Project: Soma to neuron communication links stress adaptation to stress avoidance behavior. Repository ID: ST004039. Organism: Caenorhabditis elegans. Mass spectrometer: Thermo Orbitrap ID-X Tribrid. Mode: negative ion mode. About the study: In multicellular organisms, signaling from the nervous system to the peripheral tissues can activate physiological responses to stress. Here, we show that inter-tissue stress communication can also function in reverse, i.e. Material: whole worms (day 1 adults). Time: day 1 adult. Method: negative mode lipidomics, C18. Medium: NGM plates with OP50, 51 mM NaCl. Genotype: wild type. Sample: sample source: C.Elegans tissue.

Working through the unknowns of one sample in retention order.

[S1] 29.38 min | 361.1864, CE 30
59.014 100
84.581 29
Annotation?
Composition C17H29O8-; not identified further. A better scan would help confirm this. (p = 0.93) The spectrum may be mixed.
Peak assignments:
59.014 = C2H3O2-

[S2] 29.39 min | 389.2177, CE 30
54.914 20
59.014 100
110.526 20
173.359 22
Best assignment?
Best ion formula, uncertain: C19H33O8-. A better scan would help confirm this. (p = 0.88) The spectrum may be mixed.
Peak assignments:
59.014 = C2H3O2-

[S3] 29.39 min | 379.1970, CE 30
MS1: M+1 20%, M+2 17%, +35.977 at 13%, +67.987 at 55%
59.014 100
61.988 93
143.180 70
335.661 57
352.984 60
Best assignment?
Composition C17H31O9-; not identified further. A better scan would help confirm this. Some main peaks are unassigned, so the spectrum may be mixed.

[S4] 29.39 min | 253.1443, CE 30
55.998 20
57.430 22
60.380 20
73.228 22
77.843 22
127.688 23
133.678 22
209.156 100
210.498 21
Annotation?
Composition C14H21O4-; not identified further. A better scan would help confirm this. The spectrum may be mixed.

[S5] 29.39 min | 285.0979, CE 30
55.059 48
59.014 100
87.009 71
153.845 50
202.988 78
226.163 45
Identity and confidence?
Composition C13H17O7-; not identified further. A better scan would help confirm this. The spectrum may be mixed.

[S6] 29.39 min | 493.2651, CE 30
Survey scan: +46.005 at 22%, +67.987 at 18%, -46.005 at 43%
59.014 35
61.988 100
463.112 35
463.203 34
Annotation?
Best ion formula, uncertain: C23H41O11-. This ion alone may not settle the call. Some main peaks are unassigned, so the spectrum may be mixed.

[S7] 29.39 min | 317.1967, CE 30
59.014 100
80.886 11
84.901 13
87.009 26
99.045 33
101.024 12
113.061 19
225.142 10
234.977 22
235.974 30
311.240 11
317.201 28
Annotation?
Best ion formula, uncertain: C16H29O6-. (p = 0.61) The spectrum may be mixed.
Peak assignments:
59.014 = C2H3O2-
87.009 = C3H3O3-
99.045 = C5H7O2-
101.024 = C4H5O3-
113.061 = C6H9O2-
317.201 = C16H29O6- precursor

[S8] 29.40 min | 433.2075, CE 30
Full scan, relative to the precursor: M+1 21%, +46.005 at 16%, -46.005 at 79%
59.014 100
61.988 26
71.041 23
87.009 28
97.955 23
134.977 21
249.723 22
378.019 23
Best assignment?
Best ion formula, uncertain: C20H33O10-. Some main peaks are unassigned, so the spectrum may be mixed.
